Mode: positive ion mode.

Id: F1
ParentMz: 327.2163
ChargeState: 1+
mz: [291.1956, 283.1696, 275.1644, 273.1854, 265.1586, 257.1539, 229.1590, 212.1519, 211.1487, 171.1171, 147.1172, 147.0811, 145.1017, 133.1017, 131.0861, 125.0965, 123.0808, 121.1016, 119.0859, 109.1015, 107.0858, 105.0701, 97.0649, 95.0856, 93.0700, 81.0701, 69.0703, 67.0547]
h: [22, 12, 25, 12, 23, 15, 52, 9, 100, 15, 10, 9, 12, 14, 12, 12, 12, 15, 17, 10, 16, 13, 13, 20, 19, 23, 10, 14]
ion: ["C18H27O3+ (loss of 2 H2O)", null, "C17H23O3+ (loss of CH8O2)", "C18H25O2+ (loss of 3 H2O)", null, "C17H21O2+ (loss of CH10O3)", "C16H21O+ (loss of C2H10O4)", null, "C16H19+ (loss of C2H12O5)", "C13H15+ (loss of C5H16O5)", "C11H15+ (loss of C7H16O5)", "C10H11O+ (loss of C8H20O4)", "C11H13+ (loss of C7H18O5)", "C10H13+ (loss of C8H18O5)", "C10H11+ (loss of C8H20O5)", "C8H13O+", "C8H11O+", "C9H13+", "C9H11+", "C8H13+", "C8H11+", "C8H9+", "C6H9O+", "C7H11+", "C7H9+", "C6H9+", "C5H9+", "C5H7+"]
C18H31O5+; most likely C18H30O5 as [M+H]+. No structure assigned. Retention 3.1 min.

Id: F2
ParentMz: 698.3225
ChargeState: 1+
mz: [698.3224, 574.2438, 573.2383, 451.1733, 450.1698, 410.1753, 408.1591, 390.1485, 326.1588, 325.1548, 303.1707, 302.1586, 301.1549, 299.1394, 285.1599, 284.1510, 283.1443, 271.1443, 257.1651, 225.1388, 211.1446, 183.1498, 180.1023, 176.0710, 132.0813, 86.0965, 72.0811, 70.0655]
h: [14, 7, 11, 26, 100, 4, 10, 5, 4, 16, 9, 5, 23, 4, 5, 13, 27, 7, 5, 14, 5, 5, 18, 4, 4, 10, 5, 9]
ion: ["precursor", "C33H36NO8+ (loss of C2H12N4S)", "C28H37N4O7S+ (loss of C7H11NO)", null, "C21H28N3O6S+", null, "C19H26N3O5S+", "C19H24N3O4S+", null, null, "C17H23N2O3+", null, null, null, null, null, null, null, "C16H21N2O+", null, "C11H19N2O2+", "C10H19N2O+", "C10H14NO2+", null, null, "C5H12N+", "C4H10N+", "C4H8N+"]
C35H48N5O8S+; most likely C35H47N5O8S as [M+H]+. No structure assigned. Likely class: Tetrapyrroles and derivatives. Retention 3.1 min.

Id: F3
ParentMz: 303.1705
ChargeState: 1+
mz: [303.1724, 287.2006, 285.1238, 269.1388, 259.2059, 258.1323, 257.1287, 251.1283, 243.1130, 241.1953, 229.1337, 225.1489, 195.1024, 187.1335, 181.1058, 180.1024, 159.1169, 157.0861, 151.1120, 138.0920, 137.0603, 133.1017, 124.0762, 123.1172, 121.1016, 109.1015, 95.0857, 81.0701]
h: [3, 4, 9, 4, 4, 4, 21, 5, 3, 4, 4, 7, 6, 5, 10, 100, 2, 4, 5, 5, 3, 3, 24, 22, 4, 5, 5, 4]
ion: ["precursor", null, null, null, null, null, "C15H17N2O2+ (loss of C2H6O)", null, null, null, null, "C13H21O3+ (loss of C4H2N2)", "C11H15O3+ (loss of C6H8N2)", "C10H19O3+ (loss of C7H4N2)", null, "C10H14NO2+ (loss of C7H9NO)", null, "C8H13O3+ (loss of C9H10N2)", "C10H15O+ (loss of C7H8N2O2)", "C8H12NO+ (loss of C9H11NO2)", null, null, "C7H10NO+ (loss of C10H13NO2)", "C9H15+ (loss of C8H8N2O3)", "C9H13+ (loss of C8H10N2O3)", "C8H13+ (loss of C9H10N2O3)", "C7H11+", "C6H9+"]
Ion formula probably C17H23N2O3+. Retention 3.1 min.

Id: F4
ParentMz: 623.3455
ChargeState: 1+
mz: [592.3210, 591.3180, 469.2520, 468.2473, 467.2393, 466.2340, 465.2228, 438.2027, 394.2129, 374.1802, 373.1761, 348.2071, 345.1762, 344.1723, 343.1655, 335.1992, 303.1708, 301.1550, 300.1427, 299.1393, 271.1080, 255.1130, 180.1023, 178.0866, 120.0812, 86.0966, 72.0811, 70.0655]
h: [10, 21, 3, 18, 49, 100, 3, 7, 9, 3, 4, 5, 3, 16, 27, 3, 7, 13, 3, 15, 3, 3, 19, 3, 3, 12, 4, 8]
ion: [null, "C33H43N4O6+ (loss of CH4O)", null, null, null, "C26H32N3O5+ (loss of C8H15NO2)", null, "C24H28N3O5+ (loss of C10H19NO2)", "C23H28N3O3+", null, null, "C22H26N3O+", null, "C16H26NO7+", "C19H23N2O4+", null, "C17H23N2O3+", "C17H21N2O3+", null, "C17H19N2O3+", null, null, "C10H14NO2+", null, null, "C5H12N+", null, "C4H8N+"]
Ion formula probably C34H47N4O7+. Retention 3.1 min.

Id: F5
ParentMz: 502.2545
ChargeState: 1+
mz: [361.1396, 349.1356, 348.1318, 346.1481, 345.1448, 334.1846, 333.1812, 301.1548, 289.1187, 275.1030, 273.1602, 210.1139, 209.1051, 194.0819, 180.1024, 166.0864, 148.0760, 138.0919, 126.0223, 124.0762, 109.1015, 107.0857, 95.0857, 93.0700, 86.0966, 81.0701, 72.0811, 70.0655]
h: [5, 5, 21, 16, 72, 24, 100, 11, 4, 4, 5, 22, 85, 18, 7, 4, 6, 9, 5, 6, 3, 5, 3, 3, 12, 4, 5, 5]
Small ions: 138.0919 C8H12NO+, 124.0762 C7H10NO+, 86.0966 C5H12N+. No formula scored well. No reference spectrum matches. Retention 3.2 min.

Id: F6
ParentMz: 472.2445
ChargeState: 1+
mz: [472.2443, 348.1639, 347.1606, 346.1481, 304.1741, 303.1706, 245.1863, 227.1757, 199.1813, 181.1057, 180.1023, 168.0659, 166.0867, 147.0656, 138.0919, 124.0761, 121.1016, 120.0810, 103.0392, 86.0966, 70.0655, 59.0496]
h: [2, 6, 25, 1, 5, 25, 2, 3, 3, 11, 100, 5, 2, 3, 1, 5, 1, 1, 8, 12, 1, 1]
Small ions: 168.0659 C8H10NO3+, 124.0761 C7H10NO+, 103.0392 C4H7O3+, 86.0966 C5H12N+. Tentative formulas, best first: C25H34N3O6+ 0.42. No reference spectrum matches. Retention 3.2 min.

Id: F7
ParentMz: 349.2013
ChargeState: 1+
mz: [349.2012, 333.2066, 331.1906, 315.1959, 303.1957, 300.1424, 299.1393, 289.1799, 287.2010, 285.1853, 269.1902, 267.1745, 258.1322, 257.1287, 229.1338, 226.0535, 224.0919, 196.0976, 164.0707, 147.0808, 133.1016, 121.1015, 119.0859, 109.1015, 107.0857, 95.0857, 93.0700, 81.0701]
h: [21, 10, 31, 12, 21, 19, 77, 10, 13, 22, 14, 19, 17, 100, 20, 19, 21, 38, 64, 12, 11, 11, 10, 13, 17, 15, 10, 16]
Ion formula probably C20H29O5+. Some main peaks are unassigned, so the spectrum may be mixed. Retention 3.2 min.

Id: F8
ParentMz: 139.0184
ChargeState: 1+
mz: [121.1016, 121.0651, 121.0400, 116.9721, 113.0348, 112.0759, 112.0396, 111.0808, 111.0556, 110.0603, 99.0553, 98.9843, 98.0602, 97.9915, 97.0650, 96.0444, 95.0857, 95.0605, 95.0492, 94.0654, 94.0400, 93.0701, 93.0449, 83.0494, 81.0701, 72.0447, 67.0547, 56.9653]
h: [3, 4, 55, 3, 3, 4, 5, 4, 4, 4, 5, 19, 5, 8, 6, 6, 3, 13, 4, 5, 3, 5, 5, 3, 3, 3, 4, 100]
Small ions: 93.0449 C5H5N2+. No formula scored well. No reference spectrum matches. Retention 3.2 min.

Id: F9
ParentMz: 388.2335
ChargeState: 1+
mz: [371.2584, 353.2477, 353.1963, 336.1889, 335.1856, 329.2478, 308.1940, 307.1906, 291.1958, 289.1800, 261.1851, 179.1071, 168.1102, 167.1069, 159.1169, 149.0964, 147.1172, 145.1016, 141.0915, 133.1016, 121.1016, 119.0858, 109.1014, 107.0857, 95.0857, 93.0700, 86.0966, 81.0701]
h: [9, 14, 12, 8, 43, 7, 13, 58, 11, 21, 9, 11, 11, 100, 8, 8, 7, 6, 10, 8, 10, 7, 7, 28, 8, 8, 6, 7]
ion: [null, null, "C19H29O6+ (loss of H2O + NH3)", null, "C19H27O5+ (loss of 2 H2O + NH3)", null, null, "C18H27O4+ (loss of CH7NO3)", "C18H27O3+ (loss of CH7NO4)", "C18H25O3+ (loss of CH9NO4)", "C17H25O2+ (loss of C2H9NO5)", "C11H15O2+", null, "C10H15O2+", "C12H15+", "C10H13O+", "C11H15+", "C11H13+", "C8H13O2+", "C10H13+", "C9H13+", "C9H11+", "C8H13+", "C8H11+", "C7H11+", "C7H9+", null, "C6H9+"]
C19H34NO7+; most likely C19H30O7 as [M+NH4]+. No structure assigned. Retention 3.2 min.

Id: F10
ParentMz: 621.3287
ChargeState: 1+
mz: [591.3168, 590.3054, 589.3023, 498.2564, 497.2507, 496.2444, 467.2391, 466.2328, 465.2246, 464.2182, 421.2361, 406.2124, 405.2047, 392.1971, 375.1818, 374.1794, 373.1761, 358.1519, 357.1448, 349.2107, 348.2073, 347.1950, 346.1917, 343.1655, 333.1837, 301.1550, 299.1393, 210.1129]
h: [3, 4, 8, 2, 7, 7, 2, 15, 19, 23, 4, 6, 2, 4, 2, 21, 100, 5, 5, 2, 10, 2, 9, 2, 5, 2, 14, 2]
ion: [null, null, "C33H41N4O6+ (loss of CH4O)", null, null, "C27H34N3O6+ (loss of C7H11NO)", null, null, null, "C26H30N3O5+ (loss of C8H15NO2)", null, "C24H28N3O3+", null, null, null, null, "C20H25N2O5+", null, "C19H21N2O5+", null, "C22H26N3O+", null, "C22H24N3O+", null, null, null, "C17H19N2O3+", null]
Ion formula probably C34H45N4O7+. Retention 3.2 min.

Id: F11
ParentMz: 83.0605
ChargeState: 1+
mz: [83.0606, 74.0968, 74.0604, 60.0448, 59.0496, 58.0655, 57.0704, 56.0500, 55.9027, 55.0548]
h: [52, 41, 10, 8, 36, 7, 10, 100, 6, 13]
[M+H]+ of C4H6N2; best candidate, uncertain: Fomepizole, Cc1cn[nH]c1. Retention 3.2 min.

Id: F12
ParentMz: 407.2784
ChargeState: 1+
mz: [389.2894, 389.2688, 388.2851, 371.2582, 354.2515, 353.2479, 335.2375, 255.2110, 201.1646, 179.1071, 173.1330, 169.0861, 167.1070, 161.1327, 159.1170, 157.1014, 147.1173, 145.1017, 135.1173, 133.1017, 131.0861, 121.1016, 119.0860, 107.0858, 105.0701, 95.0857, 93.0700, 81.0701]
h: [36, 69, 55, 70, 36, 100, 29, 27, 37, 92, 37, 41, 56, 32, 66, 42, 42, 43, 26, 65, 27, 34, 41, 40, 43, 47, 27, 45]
Neutral losses: H2O to 389.2688, 2 H2O to 371.2582, 3 H2O to 353.2479. Small ions: 173.1330 C13H17+, 161.1327 C12H17+, 159.1170 C12H15+, 157.1014 C12H13+, 147.1173 C11H15+, 145.1017 C11H13+, 135.1173 C10H15+, 133.1017 C10H13+, 131.0861 C10H11+, 121.1016 C9H13+, 119.0860 C9H11+, 107.0858 C8H11+, 105.0701 C8H9+, 95.0857 C7H11+, 93.0700 C7H9+, 81.0701 C6H9+. No formula scored well. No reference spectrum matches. Retention 3.2 min.

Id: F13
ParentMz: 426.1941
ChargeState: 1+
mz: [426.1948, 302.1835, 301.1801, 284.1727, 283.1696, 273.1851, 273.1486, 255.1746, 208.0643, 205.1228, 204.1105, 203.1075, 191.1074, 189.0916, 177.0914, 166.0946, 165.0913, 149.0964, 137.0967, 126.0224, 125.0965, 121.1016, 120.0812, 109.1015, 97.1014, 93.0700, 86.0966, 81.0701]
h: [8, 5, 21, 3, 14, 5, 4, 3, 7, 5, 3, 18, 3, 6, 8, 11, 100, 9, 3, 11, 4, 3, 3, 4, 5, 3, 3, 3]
ion: ["precursor", null, "C19H25O3+ (loss of C2H7NO3S)", null, "C19H23O2+ (loss of C2H9NO4S)", "C18H25O2+ (loss of C3H7NO4S)", "C17H21O3+ (loss of C4H11NO3S)", null, "C7H14NO4S+", "C13H17O2+", null, "C13H15O2+", null, "C12H13O2+", "C11H13O2+", null, "C10H13O2+", "C10H13O+", null, "C2H8NO3S+", "C8H13O+", null, null, null, "C7H13+", null, null, null]
C21H32NO6S+; most likely C21H31NO6S as [M+H]+. No structure assigned. Retention 3.3 min.

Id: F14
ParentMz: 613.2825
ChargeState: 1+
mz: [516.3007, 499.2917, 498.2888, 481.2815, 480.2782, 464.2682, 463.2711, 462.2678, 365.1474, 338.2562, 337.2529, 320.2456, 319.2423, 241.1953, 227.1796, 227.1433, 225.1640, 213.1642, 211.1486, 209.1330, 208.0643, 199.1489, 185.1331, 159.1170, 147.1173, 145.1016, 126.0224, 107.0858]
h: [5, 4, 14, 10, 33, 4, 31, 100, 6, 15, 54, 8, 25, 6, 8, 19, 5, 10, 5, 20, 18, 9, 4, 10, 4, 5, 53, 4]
ion: ["C26H46NO7S+ (loss of H3NO3S)", null, null, null, null, null, null, null, "C16H29O5S2+", null, null, null, null, "C18H25+", "C17H23+", "C16H19O+", "C17H21+", "C16H21+", "C16H19+", null, "C7H14NO4S+", "C15H19+", "C14H17+", "C12H15+", "C11H15+", "C11H13+", "C2H8NO3S+", null]
Ion formula C26H49N2O10S2+; adduct and structure open. Likely class: Steroids and steroid derivatives. Retention 3.3 min.

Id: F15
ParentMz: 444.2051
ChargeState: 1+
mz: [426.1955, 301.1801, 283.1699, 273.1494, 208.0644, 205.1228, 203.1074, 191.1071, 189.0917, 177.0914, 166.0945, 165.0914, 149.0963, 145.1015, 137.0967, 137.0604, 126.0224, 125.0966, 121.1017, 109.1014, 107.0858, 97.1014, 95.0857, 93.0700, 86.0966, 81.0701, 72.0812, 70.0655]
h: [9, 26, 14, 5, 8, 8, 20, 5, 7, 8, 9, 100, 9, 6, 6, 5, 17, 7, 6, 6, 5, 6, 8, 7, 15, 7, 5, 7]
ion: ["C21H32NO6S+ (loss of H2O)", "C19H25O3+ (loss of C2H9NO4S)", "C19H23O2+ (loss of C2H11NO5S)", "C17H21O3+ (loss of C4H13NO4S)", "C7H14NO4S+", "C13H17O2+", "C13H15O2+", "C12H15O2+", "C12H13O2+", "C11H13O2+", null, "C10H13O2+", "C10H13O+", "C11H13+", "C9H13O+", "C8H9O2+", "C2H8NO3S+", "C8H13O+", "C9H13+", "C8H13+", "C8H11+", "C7H13+", "C7H11+", "C7H9+", "C5H12N+", "C6H9+", "C4H10N+", "C4H8N+"]
Ion formula probably C21H34NO7S+. This ion alone may not settle the call. Retention 3.3 min.

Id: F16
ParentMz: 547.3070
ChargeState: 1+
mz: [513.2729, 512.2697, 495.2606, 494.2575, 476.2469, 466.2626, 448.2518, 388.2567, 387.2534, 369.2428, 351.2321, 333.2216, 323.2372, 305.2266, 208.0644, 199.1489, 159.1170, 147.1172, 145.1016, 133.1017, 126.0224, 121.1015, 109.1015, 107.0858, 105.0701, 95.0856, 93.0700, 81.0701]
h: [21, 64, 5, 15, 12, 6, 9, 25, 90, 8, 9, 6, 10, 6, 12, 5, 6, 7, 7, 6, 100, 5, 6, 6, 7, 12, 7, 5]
Neutral losses: H2O + NH3 to 512.2697. Small ions: 159.1170 C12H15+, 147.1172 C11H15+, 145.1016 C11H13+, 133.1017 C10H13+, 109.1015 C8H13+, 107.0858 C8H11+, 105.0701 C8H9+, 95.0856 C7H11+, 93.0700 C7H9+, 81.0701 C6H9+. No formula scored well. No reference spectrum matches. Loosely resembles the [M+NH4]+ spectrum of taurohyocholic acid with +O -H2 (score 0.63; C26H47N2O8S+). Retention 3.3 min.

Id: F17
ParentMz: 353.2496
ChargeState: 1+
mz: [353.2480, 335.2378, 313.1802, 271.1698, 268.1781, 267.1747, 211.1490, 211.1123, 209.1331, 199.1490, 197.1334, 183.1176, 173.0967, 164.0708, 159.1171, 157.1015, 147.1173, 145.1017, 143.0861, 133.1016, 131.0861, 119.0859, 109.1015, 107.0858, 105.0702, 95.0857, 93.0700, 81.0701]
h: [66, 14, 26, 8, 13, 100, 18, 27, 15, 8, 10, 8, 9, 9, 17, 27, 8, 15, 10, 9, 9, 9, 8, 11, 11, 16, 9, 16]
ion: ["precursor", "C24H31O+ (loss of H2O)", null, "C18H23O2+ (loss of C6H10)", null, "C19H23O+ (loss of C5H10O)", "C16H19+ (loss of C8H14O2)", "C15H15O+ (loss of C9H18O)", "C16H17+ (loss of C8H16O2)", "C15H19+ (loss of C9H14O2)", "C15H17+ (loss of C9H16O2)", "C14H15+ (loss of C10H18O2)", "C12H13O+ (loss of C12H20O)", null, "C12H15+ (loss of C12H18O2)", "C12H13+ (loss of C12H20O2)", "C11H15+", "C11H13+", "C11H11+", "C10H13+", "C10H11+", "C9H11+", "C8H13+", "C8H11+", "C8H9+", "C7H11+", "C7H9+", "C6H9+"]
Ion formula probably C24H33O2+. Possibly formed in the source. Retention 3.3 min.

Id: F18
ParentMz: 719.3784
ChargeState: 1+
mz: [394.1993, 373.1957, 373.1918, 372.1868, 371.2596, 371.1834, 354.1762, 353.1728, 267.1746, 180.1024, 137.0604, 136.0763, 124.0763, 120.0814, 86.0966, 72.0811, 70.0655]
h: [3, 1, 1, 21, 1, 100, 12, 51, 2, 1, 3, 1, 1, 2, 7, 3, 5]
ion: [null, null, null, null, null, "C20H28NaO5+", null, "C20H26NaO4+", null, null, null, null, null, null, null, null, null]
Ion formula probably C40H56NaO10+. Retention 3.4 min.

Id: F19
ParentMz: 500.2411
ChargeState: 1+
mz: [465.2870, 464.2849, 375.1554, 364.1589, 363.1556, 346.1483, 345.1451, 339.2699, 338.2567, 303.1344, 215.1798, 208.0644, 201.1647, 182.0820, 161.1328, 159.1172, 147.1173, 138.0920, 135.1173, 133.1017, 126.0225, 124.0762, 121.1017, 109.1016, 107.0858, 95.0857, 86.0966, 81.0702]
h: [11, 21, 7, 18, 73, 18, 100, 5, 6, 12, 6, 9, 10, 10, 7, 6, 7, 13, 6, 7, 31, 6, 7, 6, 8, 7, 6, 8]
Small ions: 161.1328 C12H17+, 159.1172 C12H15+, 147.1173 C11H15+, 138.0920 C8H12NO+, 135.1173 C10H15+, 133.1017 C10H13+, 124.0762 C7H10NO+, 121.1017 C9H13+, 109.1016 C8H13+, 107.0858 C8H11+, 95.0857 C7H11+, 86.0966 C5H12N+, 81.0702 C6H9+. No formula scored well. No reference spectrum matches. Retention 3.4 min.

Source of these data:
Source: Mus musculus
Instrument: Q Exactive
Study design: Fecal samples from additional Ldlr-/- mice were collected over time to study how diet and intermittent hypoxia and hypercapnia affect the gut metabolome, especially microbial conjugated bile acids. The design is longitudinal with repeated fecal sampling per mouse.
Material: feces
Title: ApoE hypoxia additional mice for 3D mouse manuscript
